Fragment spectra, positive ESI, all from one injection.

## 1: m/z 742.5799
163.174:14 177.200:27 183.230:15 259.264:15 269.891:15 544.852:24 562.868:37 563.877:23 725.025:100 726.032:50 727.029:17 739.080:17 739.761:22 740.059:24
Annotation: Ion formula probably C42H80NO9+. A better scan would help confirm this. Some main peaks are unassigned, so the spectrum may be mixed. tR 557 s.

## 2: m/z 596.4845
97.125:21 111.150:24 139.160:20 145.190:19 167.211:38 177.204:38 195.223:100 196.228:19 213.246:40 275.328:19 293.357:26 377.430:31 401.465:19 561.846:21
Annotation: The ion is C35H66NO6+. A better scan would help confirm this. Some main peaks are unassigned, so the spectrum may be mixed. tR 561 s.

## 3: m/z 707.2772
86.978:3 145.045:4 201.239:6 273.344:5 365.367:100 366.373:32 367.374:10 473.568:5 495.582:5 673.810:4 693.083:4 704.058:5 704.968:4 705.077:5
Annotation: Ion formula probably C40H44NaO10+. This ion alone may not settle the call. Some main peaks are unassigned, so the spectrum may be mixed. tR 565 s.

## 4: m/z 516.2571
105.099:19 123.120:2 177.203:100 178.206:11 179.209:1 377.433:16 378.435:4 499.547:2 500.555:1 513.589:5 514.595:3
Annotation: Ion formula probably C28H38NO8+. A better scan would help confirm this. Some main peaks are unassigned, so the spectrum may be mixed. tR 585 s.

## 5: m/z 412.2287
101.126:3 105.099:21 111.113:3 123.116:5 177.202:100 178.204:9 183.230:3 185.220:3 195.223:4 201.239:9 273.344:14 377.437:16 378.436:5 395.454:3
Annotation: Ion formula probably C21H34NO7+. A better scan would help confirm this. Some main peaks are unassigned, so the spectrum may be mixed. tR 587 s.

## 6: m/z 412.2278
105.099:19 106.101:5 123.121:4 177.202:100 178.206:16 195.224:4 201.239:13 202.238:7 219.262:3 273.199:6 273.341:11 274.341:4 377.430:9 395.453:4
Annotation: Ion formula probably C21H34NO7+. A better scan would help confirm this. Some main peaks are unassigned, so the spectrum may be mixed. tR 588 s.

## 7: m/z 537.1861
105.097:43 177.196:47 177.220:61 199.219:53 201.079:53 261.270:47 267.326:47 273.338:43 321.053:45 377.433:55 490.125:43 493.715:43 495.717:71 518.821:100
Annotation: Ion formula probably C28H34KO8+. This ion alone may not settle the call. tR 589 s.

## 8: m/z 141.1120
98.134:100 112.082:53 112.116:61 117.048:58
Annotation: Ion formula probably C6H13N4+. Some main peaks are unassigned, so the spectrum may be mixed. tR 590 s.

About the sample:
Organism: Homo sapiens
MS platform: maXis
Material: skin swab
Dataset: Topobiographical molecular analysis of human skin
